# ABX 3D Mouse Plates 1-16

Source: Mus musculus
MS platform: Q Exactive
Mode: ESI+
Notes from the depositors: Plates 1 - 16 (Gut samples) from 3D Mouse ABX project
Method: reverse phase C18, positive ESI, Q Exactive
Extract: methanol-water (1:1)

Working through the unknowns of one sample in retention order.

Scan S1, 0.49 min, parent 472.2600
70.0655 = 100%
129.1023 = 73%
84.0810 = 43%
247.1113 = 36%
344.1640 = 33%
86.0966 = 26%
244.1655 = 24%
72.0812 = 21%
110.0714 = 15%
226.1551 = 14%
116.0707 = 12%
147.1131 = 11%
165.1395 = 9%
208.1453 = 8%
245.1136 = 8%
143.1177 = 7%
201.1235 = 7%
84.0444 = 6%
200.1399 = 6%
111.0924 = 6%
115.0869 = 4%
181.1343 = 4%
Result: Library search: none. Candidate ion formulas, none certain: C29H34N3O3+ (score 0.65, explains 97%). Top candidate: [M+H]+ of C29H33N3O3. Under C29H34N3O3+: fragments: 344.1640 C23H22NO2+, 247.1113 C18H15O+, 244.1655 C11H22N3O3+, 226.1551 C11H20N3O2+, 208.1453 C11H18N3O+, 201.1235 C9H17N2O3+, 200.1399 C9H18N3O2+, 165.1395 C10H17N2+, 147.1131 C6H15N2O2+, 143.1177 C7H15N2O+, 129.1023 C6H13N2O+, 116.0707 C5H10NO2+, 111.0924 C6H11N2+, 110.0714 C5H8N3+, 86.0966 C5H12N+, 84.0810 C5H10N+, 84.0444 C4H6NO+, 72.0812 C4H10N+, 70.0655 C4H8N+.

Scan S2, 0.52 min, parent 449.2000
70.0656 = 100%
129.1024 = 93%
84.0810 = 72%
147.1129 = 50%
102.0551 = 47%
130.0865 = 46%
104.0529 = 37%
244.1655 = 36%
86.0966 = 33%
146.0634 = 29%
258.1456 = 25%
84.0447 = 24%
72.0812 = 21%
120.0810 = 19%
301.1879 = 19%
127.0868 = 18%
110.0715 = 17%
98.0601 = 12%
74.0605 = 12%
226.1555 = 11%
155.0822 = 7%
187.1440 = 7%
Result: Best ion formula, uncertain: C19H30N4NaO7+. Another ion of the same compound would help confirm this. Estimated probability 0.72.
Fragment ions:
  m/z 258.1456 C11H20N3O4+
  m/z 244.1655 C11H22N3O3+
  m/z 226.1555 C11H20N3O2+
  m/z 187.1440 C9H19N2O2+
  m/z 155.0822 C7H11N2O2+
  m/z 147.1129 C6H15N2O2+
  m/z 130.0865 C6H12NO2+
  m/z 129.1024 C6H13N2O+
  m/z 127.0868 C6H11N2O+
  m/z 120.0810 C8H10N+
  m/z 110.0715 C5H8N3+
  m/z 102.0551 C4H8NO2+
  m/z 98.0601 C5H8NO+
  m/z 86.0966 C5H12N+
  m/z 84.0810 C5H10N+
  m/z 84.0447 C4H6NO+
  m/z 74.0605 C3H8NO+
  m/z 72.0812 C4H10N+
  m/z 70.0656 C4H8N+

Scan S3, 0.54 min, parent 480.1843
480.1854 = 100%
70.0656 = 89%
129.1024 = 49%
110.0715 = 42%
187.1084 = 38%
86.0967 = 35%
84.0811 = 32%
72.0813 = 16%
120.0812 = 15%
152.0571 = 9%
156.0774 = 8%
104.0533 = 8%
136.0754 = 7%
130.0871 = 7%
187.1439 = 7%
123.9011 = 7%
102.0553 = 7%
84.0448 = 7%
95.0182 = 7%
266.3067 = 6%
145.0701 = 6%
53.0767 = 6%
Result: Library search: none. Formula: undetermined. Fragments with one fitting formula: 130.0871 C6H12NO2+, 129.1024 C6H13N2O+, 120.0812 C8H10N+, 110.0715 C5H8N3+, 102.0553 C4H8NO2+, 86.0967 C5H12N+, 84.0811 C5H10N+, 84.0448 C4H6NO+, 72.0813 C4H10N+, 70.0656 C4H8N+. Often a marker: 120.0812 (phenylalanine immonium), 110.0715 (histidine immonium), 86.0967 (leucine or isoleucine immonium); isomers are possible.

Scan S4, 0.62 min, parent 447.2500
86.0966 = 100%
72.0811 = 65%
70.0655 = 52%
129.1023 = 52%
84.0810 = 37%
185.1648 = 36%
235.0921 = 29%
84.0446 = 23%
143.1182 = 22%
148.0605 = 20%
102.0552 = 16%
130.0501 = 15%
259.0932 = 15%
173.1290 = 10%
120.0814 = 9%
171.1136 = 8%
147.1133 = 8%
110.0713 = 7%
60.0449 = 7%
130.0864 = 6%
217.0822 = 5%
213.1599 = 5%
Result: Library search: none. Candidate ion formulas, none certain: C24H35N2O6+ (score 0.27, explains 97%). Fragments with one fitting formula: 173.1290 C8H17N2O2+, 147.1133 C6H15N2O2+, 143.1182 C7H15N2O+, 130.0864 C6H12NO2+, 130.0501 C5H8NO3+, 129.1023 C6H13N2O+, 120.0814 C8H10N+, 110.0713 C5H8N3+, 102.0552 C4H8NO2+, 86.0966 C5H12N+, 84.0810 C5H10N+, 84.0446 C4H6NO+, 72.0811 C4H10N+, 70.0655 C4H8N+, 60.0449 C2H6NO+. Often a marker: 86.0966 (leucine or isoleucine immonium), 84.0810 (lysine or pipecolate immonium), 84.0446 (glutamate or glutamine fragment); isomers are possible.

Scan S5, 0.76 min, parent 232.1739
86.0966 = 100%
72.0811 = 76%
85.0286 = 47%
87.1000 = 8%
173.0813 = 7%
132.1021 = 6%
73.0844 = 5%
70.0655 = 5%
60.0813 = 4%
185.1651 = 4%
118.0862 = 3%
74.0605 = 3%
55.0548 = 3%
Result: Ion C11H23N2O3+, likely [M+H]+ of C11H22N2O3; structure open. What was isolated is the M+1 isotope of that ion. Estimated probability 0.91.

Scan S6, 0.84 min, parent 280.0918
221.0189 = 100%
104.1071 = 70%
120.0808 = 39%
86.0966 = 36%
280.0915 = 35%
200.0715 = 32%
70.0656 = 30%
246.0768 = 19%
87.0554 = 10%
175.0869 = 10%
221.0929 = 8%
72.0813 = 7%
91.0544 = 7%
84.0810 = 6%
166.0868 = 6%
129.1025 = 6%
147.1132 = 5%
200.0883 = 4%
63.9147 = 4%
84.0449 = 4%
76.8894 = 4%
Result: Likely Glycero-3-phosphocholine, C[N+](C)(C)CCOP(=O)([O-])OCC(O)CO (C8H20NO6P, [M+Na]+). Estimated probability 0.83.
Ranked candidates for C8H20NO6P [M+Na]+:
  Glycero-3-phosphocholine, C[N+](C)(C)CCOP(=O)([O-])OCC(O)CO: 0.83
  beta-glycerylphosphocholine, C[N+](C)(C)CCOP(=O)([O-])OC(CO)CO: 0.04
  not listed: 0.13
Fragment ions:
  m/z 280.0915 C8H20NNaO6P+ (precursor)
  m/z 221.0189 C5H11NaO6P+ (*CCOP(=O)([O-])OCC(O)CO)
  m/z 120.0808 C8H10N+
  m/z 104.1071 C5H14NO+ choline
  m/z 91.0544 C7H7+
  m/z 86.0966 C5H12N+
  m/z 84.0810 C5H10N+
  m/z 72.0813 C4H10N+
  m/z 70.0656 C4H8N+

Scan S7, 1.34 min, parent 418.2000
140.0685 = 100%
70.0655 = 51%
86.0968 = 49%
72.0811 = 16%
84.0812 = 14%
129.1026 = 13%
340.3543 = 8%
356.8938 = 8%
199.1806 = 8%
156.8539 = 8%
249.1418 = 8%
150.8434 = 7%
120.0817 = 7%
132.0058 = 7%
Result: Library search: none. Formula: undetermined. Fragments with one fitting formula: 129.1026 C6H13N2O+, 120.0817 C8H10N+, 86.0968 C5H12N+, 84.0812 C5H10N+, 72.0811 C4H10N+, 70.0655 C4H8N+. Often a marker: 86.0968 (leucine or isoleucine immonium), 70.0655 (proline immonium); isomers are possible.

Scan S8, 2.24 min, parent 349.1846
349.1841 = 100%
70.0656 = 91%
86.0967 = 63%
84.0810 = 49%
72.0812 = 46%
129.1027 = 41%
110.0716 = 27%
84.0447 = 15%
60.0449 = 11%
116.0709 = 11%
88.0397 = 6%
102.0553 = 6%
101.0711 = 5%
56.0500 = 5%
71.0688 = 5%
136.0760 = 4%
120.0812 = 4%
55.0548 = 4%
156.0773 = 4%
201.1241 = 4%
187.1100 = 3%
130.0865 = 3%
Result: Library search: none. Formula: undetermined. Fragments with one fitting formula: 129.1027 C6H13N2O+, 116.0709 C5H10NO2+, 110.0716 C5H8N3+, 102.0553 C4H8NO2+, 101.0711 C4H9N2O+, 88.0397 C3H6NO2+, 86.0967 C5H12N+, 84.0810 C5H10N+, 84.0447 C4H6NO+, 72.0812 C4H10N+, 70.0656 C4H8N+, 60.0449 C2H6NO+, 56.0500 C3H6N+. Often a marker: 110.0716 (histidine immonium), 86.0967 (leucine or isoleucine immonium), 84.0810 (lysine or pipecolate immonium); isomers are possible.

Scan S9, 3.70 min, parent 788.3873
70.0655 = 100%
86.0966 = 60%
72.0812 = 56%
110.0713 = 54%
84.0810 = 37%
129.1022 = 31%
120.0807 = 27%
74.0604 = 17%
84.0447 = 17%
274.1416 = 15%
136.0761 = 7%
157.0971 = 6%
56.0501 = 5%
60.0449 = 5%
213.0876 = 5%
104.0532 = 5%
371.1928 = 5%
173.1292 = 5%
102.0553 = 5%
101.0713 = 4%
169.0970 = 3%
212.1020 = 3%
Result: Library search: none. Formula: undetermined. Fragments with one fitting formula: 136.0761 C8H10NO+, 129.1022 C6H13N2O+, 120.0807 C8H10N+, 110.0713 C5H8N3+, 86.0966 C5H12N+, 84.0810 C5H10N+, 84.0447 C4H6NO+, 74.0604 C3H8NO+, 72.0812 C4H10N+, 70.0655 C4H8N+, 60.0449 C2H6NO+, 56.0501 C3H6N+. Often a marker: 120.0807 (phenylalanine immonium), 110.0713 (histidine immonium), 86.0966 (leucine or isoleucine immonium); isomers are possible.

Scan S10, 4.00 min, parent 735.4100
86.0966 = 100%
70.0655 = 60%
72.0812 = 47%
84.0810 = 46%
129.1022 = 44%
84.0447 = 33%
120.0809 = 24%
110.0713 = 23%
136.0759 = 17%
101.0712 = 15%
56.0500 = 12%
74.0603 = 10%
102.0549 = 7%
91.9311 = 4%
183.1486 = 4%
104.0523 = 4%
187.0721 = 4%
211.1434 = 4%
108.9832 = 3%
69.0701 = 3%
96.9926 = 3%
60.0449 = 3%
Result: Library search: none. Formula: undetermined. Fragments with one fitting formula: 136.0759 C8H10NO+, 129.1022 C6H13N2O+, 120.0809 C8H10N+, 110.0713 C5H8N3+, 102.0549 C4H8NO2+, 101.0712 C4H9N2O+, 86.0966 C5H12N+, 84.0810 C5H10N+, 84.0447 C4H6NO+, 74.0603 C3H8NO+, 72.0812 C4H10N+, 70.0655 C4H8N+, 56.0500 C3H6N+. Often a marker: 136.0759 (tyrosine immonium), 120.0809 (phenylalanine immonium), 110.0713 (histidine immonium); isomers are possible.

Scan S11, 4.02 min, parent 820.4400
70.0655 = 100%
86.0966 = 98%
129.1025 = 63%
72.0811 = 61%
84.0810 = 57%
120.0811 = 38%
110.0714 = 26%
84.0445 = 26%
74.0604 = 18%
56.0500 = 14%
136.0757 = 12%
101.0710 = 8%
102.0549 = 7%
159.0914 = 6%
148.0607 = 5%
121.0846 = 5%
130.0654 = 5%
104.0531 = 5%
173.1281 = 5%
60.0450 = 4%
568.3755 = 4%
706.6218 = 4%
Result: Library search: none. Formula: undetermined. Fragments with one fitting formula: 159.0914 C10H11N2+, 148.0607 C5H10NO4+, 136.0757 C8H10NO+, 130.0654 C9H8N+, 129.1025 C6H13N2O+, 120.0811 C8H10N+, 110.0714 C5H8N3+, 102.0549 C4H8NO2+, 101.0710 C4H9N2O+, 86.0966 C5H12N+, 84.0810 C5H10N+, 84.0445 C4H6NO+, 74.0604 C3H8NO+, 72.0811 C4H10N+, 70.0655 C4H8N+, 56.0500 C3H6N+. Often a marker: 120.0811 (phenylalanine immonium), 110.0714 (histidine immonium), 86.0966 (leucine or isoleucine immonium); isomers are possible.

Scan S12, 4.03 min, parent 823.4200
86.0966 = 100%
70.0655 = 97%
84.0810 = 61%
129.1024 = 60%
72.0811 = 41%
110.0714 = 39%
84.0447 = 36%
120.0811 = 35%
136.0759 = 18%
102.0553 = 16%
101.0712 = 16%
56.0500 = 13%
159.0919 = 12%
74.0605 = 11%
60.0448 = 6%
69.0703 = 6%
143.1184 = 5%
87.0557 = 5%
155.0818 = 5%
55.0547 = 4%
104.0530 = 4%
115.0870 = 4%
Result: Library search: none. Formula: undetermined. Fragments with one fitting formula: 159.0919 C10H11N2+, 143.1184 C7H15N2O+, 136.0759 C8H10NO+, 129.1024 C6H13N2O+, 120.0811 C8H10N+, 110.0714 C5H8N3+, 102.0553 C4H8NO2+, 101.0712 C4H9N2O+, 87.0557 C3H7N2O+, 86.0966 C5H12N+, 84.0810 C5H10N+, 84.0447 C4H6NO+, 74.0605 C3H8NO+, 72.0811 C4H10N+, 70.0655 C4H8N+, 69.0703 C5H9+, 60.0448 C2H6NO+, 56.0500 C3H6N+. Often a marker: 136.0759 (tyrosine immonium), 120.0811 (phenylalanine immonium), 110.0714 (histidine immonium); isomers are possible.

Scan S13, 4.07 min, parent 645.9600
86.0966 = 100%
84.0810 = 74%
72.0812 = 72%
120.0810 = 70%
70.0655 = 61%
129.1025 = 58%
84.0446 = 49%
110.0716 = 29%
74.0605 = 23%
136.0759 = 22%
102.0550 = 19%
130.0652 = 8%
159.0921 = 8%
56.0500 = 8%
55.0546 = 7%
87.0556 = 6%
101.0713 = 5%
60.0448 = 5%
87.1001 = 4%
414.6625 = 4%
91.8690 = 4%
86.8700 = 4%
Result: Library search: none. Formula: undetermined. Fragments with one fitting formula: 159.0921 C10H11N2+, 136.0759 C8H10NO+, 130.0652 C9H8N+, 129.1025 C6H13N2O+, 120.0810 C8H10N+, 110.0716 C5H8N3+, 102.0550 C4H8NO2+, 101.0713 C4H9N2O+, 87.0556 C3H7N2O+, 86.0966 C5H12N+, 84.0810 C5H10N+, 84.0446 C4H6NO+, 74.0605 C3H8NO+, 72.0812 C4H10N+, 70.0655 C4H8N+, 60.0448 C2H6NO+, 56.0500 C3H6N+, 55.0546 C4H7+. Often a marker: 136.0759 (tyrosine immonium), 120.0810 (phenylalanine immonium), 110.0716 (histidine immonium); isomers are possible.

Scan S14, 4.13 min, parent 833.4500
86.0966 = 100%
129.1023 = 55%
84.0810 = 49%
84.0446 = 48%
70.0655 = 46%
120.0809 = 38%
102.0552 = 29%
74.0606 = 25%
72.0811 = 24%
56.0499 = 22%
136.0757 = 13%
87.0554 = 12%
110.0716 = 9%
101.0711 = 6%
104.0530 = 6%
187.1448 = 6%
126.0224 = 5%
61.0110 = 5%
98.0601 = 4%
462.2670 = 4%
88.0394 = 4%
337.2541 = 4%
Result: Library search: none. Formula: undetermined. Fragments with one fitting formula: 136.0757 C8H10NO+, 129.1023 C6H13N2O+, 120.0809 C8H10N+, 110.0716 C5H8N3+, 102.0552 C4H8NO2+, 101.0711 C4H9N2O+, 87.0554 C3H7N2O+, 86.0966 C5H12N+, 84.0810 C5H10N+, 84.0446 C4H6NO+, 74.0606 C3H8NO+, 72.0811 C4H10N+, 70.0655 C4H8N+, 56.0499 C3H6N+. Often a marker: 120.0809 (phenylalanine immonium), 86.0966 (leucine or isoleucine immonium), 84.0810 (lysine or pipecolate immonium); isomers are possible.

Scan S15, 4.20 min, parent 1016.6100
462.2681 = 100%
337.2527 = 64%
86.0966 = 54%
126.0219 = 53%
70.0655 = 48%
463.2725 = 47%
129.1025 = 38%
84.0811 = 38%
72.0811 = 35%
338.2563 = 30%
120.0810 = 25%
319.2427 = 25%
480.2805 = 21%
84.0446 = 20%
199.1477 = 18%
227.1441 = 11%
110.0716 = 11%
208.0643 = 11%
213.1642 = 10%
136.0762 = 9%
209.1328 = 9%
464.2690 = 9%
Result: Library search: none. Formula: undetermined. Fragments with one fitting formula: 136.0762 C8H10NO+, 129.1025 C6H13N2O+, 120.0810 C8H10N+, 110.0716 C5H8N3+, 86.0966 C5H12N+, 84.0811 C5H10N+, 84.0446 C4H6NO+, 72.0811 C4H10N+, 70.0655 C4H8N+. Often a marker: 120.0810 (phenylalanine immonium), 86.0966 (leucine or isoleucine immonium), 84.0811 (lysine or pipecolate immonium); isomers are possible.
